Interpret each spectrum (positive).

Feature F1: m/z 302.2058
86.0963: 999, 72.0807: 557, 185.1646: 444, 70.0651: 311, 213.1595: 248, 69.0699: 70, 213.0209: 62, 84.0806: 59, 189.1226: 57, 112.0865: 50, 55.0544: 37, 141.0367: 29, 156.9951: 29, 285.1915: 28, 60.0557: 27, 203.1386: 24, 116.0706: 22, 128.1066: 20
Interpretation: [M+H]+ of C14H27N3O4; a weak lead is Ile-Val-Ala, CCC(C)C(N)C(=O)NC(C(=O)NC(C)C(=O)O)C(C)C or something close to it. Likely class: Polypeptides. (p = 0.51). tR 184 s.
Structure candidates for C14H27N3O4 [M+H]+, most likely first: Ile-Val-Ala, CCC(C)C(N)C(=O)NC(C(=O)NC(C)C(=O)O)C(C)C, p=0.24 | Val-Ile-Ala, CCC(C)C(NC(=O)C(N)C(C)C)C(=O)NC(C)C(=O)O, p=0.04 | Leu-Val-Ala, CC(C)CC(N)C(=O)NC(C(=O)NC(C)C(=O)O)C(C)C, p=0.03 | other, p=0.69

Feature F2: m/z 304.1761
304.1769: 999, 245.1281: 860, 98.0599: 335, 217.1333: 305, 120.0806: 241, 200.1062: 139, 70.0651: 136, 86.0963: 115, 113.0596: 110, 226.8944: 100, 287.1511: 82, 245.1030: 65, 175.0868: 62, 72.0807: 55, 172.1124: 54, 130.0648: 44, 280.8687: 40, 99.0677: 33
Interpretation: [M+H]+ of C15H21N5O2; probably N=C(N)NCCCC1NC(=O)C(Cc2ccccc2)NC1=O or a near isomer. (p = 0.78). tR 175 s.
Structure candidates for C15H21N5O2 [M+H]+, most likely first: N=C(N)NCCCC1NC(=O)C(Cc2ccccc2)NC1=O, p=0.78 | other, p=0.22

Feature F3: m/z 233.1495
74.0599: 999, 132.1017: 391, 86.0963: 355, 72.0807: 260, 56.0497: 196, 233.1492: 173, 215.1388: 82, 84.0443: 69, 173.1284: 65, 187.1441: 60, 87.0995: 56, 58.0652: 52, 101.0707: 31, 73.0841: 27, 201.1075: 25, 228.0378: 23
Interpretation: Ion C10H21N2O4+, likely [M+H]+ of C10H20N2O4; structure open. Likely class: Carboxylic acids and derivatives. (p = 0.97). tR 192 s.
Structure candidates for C10H20N2O4 [M+H]+, most likely first: Threonylleucine, CC(C)CC(NC(=O)C(N)C(C)O)C(=O)O, p=0.30 | Thr-Ile, CCC(C)C(NC(=O)C(N)C(C)O)C(=O)O, p=0.10 | other, p=0.60

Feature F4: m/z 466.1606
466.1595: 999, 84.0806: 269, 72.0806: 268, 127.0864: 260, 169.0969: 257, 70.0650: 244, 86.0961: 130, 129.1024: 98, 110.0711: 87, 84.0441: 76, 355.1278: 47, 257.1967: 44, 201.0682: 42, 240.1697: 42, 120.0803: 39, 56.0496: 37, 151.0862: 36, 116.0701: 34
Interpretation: Fragments with one fitting formula: 127.0864 C6H11N2O+, 84.0806 C5H10N+, 72.0806 C4H10N+. Commonly read as 84.0806 (lysine or pipecolate immonium), though other structures fit. Formula candidates: C24H24N3O7+ 0.66. If right, neutral C24H23N3O7, [M+H]+. tR 194 s.

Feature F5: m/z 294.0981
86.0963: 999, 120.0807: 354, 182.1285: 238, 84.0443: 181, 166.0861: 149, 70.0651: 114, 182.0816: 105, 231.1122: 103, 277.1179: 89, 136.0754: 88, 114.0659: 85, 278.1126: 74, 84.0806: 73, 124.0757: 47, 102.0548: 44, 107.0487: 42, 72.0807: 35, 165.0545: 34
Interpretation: Fragments with one fitting formula: 120.0807 C8H10N+, 86.0963 C5H12N+, 84.0443 C4H6NO+. Commonly read as 120.0807 (phenylalanine immonium), 86.0963 (leucine or isoleucine immonium), 84.0443 (glutamate or glutamine fragment), though other structures fit. Formula candidates: C15H12N5O2+ 0.08. tR 193 s.

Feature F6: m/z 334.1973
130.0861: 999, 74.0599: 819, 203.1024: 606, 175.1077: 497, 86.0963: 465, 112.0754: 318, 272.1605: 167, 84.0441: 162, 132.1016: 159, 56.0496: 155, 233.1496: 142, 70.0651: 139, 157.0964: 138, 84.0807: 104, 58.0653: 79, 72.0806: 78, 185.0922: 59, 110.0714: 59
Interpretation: [M+H]+ of C14H27N3O6; a weak lead is Thr-Thr-Leu, CC(C)CC(NC(=O)C(NC(=O)C(N)C(C)O)C(C)O)C(=O)O or something close to it. Likely class: Polypeptides. (p = 0.51). tR 194 s.
Structure candidates for C14H27N3O6 [M+H]+, most likely first: Thr-Thr-Leu, CC(C)CC(NC(=O)C(NC(=O)C(N)C(C)O)C(C)O)C(=O)O, p=0.15 | Thr-Thr-Ile, CCC(C)C(NC(=O)C(NC(=O)C(N)C(C)O)C(C)O)C(=O)O, p=0.11 | other, p=0.74

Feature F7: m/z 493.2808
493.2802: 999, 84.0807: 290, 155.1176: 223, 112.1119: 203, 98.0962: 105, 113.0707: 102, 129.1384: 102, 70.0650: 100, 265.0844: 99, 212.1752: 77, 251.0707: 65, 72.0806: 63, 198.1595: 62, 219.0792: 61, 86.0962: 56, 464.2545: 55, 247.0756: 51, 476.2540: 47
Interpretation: Neutral losses: NH3 to 476.2540. [M+H]+ of C28H36N4O4; a weak lead is O=C1CC2NCCCNCCCCN(CCCN1)C(=O)C1c3c(cccc32)OC1c1ccc(O)cc1 or something close to it. (p = 0.52). tR 192 s.
Structure candidates for C28H36N4O4 [M+H]+, most likely first: O=C1C2c3cc(ccc3OC2c2ccc(O)cc2)C2CC(O)=NCCCN1CCCCNCCCN2, p=0.30 | O=C1CC2NCCCNCCCCN(CCCN1)C(=O)C1c3c(cccc32)OC1c1ccc(O)cc1, p=0.18 | O=C1CC2NCCCNCCCCN(CCCN1)C(=O)C=Cc1ccc(O)c(c1)Oc1ccc2cc1, p=0.08 | other, p=0.44

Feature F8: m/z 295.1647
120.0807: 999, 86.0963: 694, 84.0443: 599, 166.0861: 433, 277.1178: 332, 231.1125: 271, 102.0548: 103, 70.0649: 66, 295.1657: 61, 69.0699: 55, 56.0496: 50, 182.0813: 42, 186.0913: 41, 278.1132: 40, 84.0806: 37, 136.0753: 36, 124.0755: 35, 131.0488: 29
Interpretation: Ion C15H23N2O4+, likely [M+H]+ of C15H22N2O4; structure open. Likely class: Carboxylic acids and derivatives. (p = 0.95). tR 185 s.
Structure candidates for C15H22N2O4 [M+H]+, most likely first: H-Leu-Tyr-OH, CC(C)CC(N)C(=O)NC(Cc1ccc(O)cc1)C(=O)O, p=0.19 | Ile-Tyr, CCC(C)C(N)C(=O)NC(Cc1ccc(O)cc1)C(=O)O, p=0.06 | other, p=0.75

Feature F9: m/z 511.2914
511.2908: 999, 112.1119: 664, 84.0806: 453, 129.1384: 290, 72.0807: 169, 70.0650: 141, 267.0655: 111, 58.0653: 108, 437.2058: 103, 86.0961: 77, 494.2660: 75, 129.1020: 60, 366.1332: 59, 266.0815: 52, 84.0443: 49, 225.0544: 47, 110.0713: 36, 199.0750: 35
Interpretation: Neutral losses: NH3 to 494.2660. Tentative composition C28H39N4O5+. This ion alone may not settle the call. (p = 0.71). tR 194 s.

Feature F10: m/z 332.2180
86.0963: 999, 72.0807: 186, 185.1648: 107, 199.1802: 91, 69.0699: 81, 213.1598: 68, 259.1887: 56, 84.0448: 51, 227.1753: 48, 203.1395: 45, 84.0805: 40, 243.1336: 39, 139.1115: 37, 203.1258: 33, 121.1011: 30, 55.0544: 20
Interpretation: Ion C15H30N3O5+, likely [M+H]+ of C15H29N3O5; structure open. (p = 0.97). tR 185 s.
Structure candidates for C15H29N3O5 [M+H]+, most likely first: Ile-Ile-Ser, CCC(C)C(N)C(=O)NC(C(=O)NC(CO)C(=O)O)C(C)CC, p=0.09 | Ile-Leu-Ser, CCC(C)C(N)C(=O)NC(CC(C)C)C(=O)NC(CO)C(=O)O, p=0.08 | Leu-Ile-Ser, CCC(C)C(NC(=O)C(N)CC(C)C)C(=O)NC(CO)C(=O)O, p=0.07 | Leu-Leu-Ser, CC(C)CC(N)C(=O)NC(CC(C)C)C(=O)NC(CO)C(=O)O, p=0.05 | other, p=0.71

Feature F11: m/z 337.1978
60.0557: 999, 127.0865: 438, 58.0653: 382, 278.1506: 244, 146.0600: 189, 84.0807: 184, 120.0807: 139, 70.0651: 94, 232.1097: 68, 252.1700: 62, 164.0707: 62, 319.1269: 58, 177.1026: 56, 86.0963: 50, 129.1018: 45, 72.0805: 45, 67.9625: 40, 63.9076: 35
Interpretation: Fragments with one fitting formula: 127.0865 C6H11N2O+, 84.0807 C5H10N+, 58.0653 C3H8N+. Commonly read as 84.0807 (lysine or pipecolate immonium), though other structures fit. Formula candidates: C15H25N6O3+ 0.27. tR 170 s.

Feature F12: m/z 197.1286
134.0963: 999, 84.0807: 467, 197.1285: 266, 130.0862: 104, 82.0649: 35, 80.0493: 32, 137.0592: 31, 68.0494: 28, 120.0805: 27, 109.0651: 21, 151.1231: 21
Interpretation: Tentatively alpha-Amino-1H-pyrrole-1-hexanoic acid, NC(CCCCn1cccc1)C(=O)O (C10H16N2O2, [M+H]+). Likely class: Carboxylic acids and derivatives. (p = 0.63). tR 197 s.
Structure candidates for C10H16N2O2 [M+H]+, most likely first: alpha-Amino-1H-pyrrole-1-hexanoic acid, NC(CCCCn1cccc1)C(=O)O, p=0.63 | Amyclenomycin, NC1C=CC(CCC(N)C(=O)O)C=C1, p=0.03 | other, p=0.34

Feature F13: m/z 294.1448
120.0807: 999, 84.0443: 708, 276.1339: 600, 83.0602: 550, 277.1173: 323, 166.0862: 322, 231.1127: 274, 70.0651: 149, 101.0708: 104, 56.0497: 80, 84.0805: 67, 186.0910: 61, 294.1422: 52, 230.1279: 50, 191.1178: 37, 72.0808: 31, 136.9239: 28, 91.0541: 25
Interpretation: Neutral losses: NH3 to 277.1173, H2O to 276.1339. [M+H]+ of C14H19N3O4; a weak lead is Gln-Phe, NC(=O)CCC(N)C(=O)NC(Cc1ccccc1)C(=O)O or something close to it. Likely class: Carboxylic acids and derivatives. (p = 0.70). tR 175 s.
Structure candidates for C14H19N3O4 [M+H]+, most likely first: Gln-Phe, NC(=O)CCC(N)C(=O)NC(Cc1ccccc1)C(=O)O, p=0.70 | other, p=0.30

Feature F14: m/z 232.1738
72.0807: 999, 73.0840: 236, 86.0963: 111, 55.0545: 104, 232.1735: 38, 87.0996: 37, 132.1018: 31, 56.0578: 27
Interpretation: Ion C11H23N2O3+, likely [M+H]+ of C11H22N2O3; structure open. Likely class: Carboxylic acids and derivatives. The selected precursor is its M+1 isotope peak. (p = 0.92). tR 197 s.

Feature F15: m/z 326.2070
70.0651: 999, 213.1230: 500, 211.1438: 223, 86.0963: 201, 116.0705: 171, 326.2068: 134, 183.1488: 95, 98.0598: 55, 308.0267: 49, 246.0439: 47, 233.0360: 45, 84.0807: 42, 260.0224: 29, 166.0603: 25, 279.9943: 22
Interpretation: [M+H]+ of C16H27N3O4; a weak lead is Ile-Pro-Pro, CCC(C)C(N)C(=O)N1CCCC1C(=O)N1CCCC1C(=O)O or something close to it. Likely class: Polypeptides. (p = 0.56). tR 188 s.
Structure candidates for C16H27N3O4 [M+H]+, most likely first: Ile-Pro-Pro, CCC(C)C(N)C(=O)N1CCCC1C(=O)N1CCCC1C(=O)O, p=0.56 | Leu-Pro-Pro, CC(C)CC(N)C(=O)N1CCCC1C(=O)N1CCCC1C(=O)O, p=0.13 | other, p=0.31

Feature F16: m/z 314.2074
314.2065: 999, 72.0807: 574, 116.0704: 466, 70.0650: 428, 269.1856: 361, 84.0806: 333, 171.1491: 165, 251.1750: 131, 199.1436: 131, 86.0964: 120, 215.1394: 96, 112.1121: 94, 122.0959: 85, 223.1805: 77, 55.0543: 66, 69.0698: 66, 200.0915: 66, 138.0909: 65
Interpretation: Neutral losses: CH3NO to 269.1856. Ion formula C15H28N3O4+; adduct and structure open. Likely class: Carboxylic acids and derivatives. A better scan would help confirm this. (p = 0.93). tR 193 s.

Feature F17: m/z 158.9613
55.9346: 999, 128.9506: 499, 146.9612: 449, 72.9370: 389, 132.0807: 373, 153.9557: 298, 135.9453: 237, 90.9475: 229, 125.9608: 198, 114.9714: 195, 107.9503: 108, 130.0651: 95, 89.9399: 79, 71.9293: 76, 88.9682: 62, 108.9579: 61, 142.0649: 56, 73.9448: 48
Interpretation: Likely inorganic or metal-containing ion. (p = 0.80). tR 164 s.

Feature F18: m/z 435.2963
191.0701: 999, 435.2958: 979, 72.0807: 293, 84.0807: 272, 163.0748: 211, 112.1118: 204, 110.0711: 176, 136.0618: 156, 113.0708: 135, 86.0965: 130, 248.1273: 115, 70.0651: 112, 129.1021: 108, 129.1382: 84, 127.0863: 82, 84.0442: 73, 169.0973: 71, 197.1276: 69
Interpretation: Fragments with one fitting formula: 112.1118 C7H14N+, 84.0807 C5H10N+, 72.0807 C4H10N+. Commonly read as 84.0807 (lysine or pipecolate immonium), though other structures fit. Formula candidates: C23H39N4O4+ 0.54. If right, neutral C23H38N4O4, [M+H]+. tR 183 s.

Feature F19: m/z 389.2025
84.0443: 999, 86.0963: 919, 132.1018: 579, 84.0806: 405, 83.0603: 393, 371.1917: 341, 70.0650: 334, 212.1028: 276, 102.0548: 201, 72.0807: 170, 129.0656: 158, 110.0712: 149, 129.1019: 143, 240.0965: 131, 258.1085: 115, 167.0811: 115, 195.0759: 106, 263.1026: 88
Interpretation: Neutral losses: H2O to 371.1917. [M+H]+ of C16H28N4O7; a weak lead is Gln-Glu-Leu, CC(C)CC(NC(=O)C(CCC(=O)O)NC(=O)C(N)CCC(N)=O)C(=O)O or something close to it. Likely class: Carboxylic acids and derivatives. (p = 0.50). tR 183 s.
Structure candidates for C16H28N4O7 [M+H]+, most likely first: Gln-Glu-Leu, CC(C)CC(NC(=O)C(CCC(=O)O)NC(=O)C(N)CCC(N)=O)C(=O)O, p=0.34 | Gln-Glu-Ile, CCC(C)C(NC(=O)C(CCC(=O)O)NC(=O)C(N)CCC(N)=O)C(=O)O, p=0.09 | Glu-Gln-Leu, CC(C)CC(NC(=O)C(CCC(N)=O)NC(=O)C(N)CCC(=O)O)C(=O)O, p=0.08 | other, p=0.49

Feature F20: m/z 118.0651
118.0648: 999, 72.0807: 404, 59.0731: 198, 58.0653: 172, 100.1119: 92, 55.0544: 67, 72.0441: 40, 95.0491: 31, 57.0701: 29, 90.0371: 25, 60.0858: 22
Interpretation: Ion formula C8H8N+; adduct and structure open. tR 165 s.

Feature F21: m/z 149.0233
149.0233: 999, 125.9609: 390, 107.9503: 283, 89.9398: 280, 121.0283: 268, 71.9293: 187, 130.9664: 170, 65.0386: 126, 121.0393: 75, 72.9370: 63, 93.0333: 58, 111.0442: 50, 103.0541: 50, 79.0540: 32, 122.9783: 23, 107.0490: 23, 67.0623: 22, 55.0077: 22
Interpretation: Neutral losses: CO to 121.0283. Ion formula C8H5O3+; adduct and structure open. Possibly formed in the source. tR 172 s.

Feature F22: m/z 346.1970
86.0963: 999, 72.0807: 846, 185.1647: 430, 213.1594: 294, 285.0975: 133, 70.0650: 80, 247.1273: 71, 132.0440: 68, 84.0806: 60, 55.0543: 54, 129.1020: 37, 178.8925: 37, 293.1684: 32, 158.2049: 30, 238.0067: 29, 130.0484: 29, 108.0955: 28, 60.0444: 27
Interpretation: Ion C15H28N3O6+, likely [M+H]+ of C15H27N3O6; structure open. A better scan would help confirm this. (p = 0.88). tR 170 s.
Structure candidates for C15H27N3O6 [M+H]+, most likely first: Val-Leu-Asp, CC(C)CC(NC(=O)C(N)C(C)C)C(=O)NC(CC(=O)O)C(=O)O, p=0.09 | Val-Ile-Asp, CCC(C)C(NC(=O)C(N)C(C)C)C(=O)NC(CC(=O)O)C(=O)O, p=0.04 | Leu-Val-Asp, CC(C)CC(N)C(=O)NC(C(=O)NC(CC(=O)O)C(=O)O)C(C)C, p=0.03 | other, p=0.84

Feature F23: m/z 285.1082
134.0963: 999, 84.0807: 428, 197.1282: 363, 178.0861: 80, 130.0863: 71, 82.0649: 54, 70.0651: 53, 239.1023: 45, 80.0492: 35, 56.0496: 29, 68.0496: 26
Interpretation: Fragments with one fitting formula: 130.0863 C6H12NO2+, 84.0807 C5H10N+, 82.0649 C5H8N+. Commonly read as 84.0807 (lysine or pipecolate immonium), though other structures fit. Formula candidates: C12H17N2O6+ 0.89. If right, neutral C12H16N2O6, [M+H]+. tR 194 s.

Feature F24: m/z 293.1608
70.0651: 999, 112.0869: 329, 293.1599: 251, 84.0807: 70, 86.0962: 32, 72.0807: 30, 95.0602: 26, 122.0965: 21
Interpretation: Tentative composition C14H21N4O3+. (p = 0.58). tR 179 s.

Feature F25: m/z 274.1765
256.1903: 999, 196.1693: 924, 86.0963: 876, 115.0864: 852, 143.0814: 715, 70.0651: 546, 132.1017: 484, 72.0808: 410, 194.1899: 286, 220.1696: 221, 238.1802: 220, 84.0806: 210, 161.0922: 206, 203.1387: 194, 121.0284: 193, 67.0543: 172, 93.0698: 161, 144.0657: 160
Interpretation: Ion C12H24N3O4+, likely [M+H]+ of C12H23N3O4; structure open. (p = 0.90). tR 191 s.

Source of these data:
Source: Mus musculus
Mass spectrometer: Q Exactive
Material: feces
Extract: 70% methanol
Genotype: heterozygous Baat knockout
Dataset: BAAT knockout mouse metabolome
MassIVE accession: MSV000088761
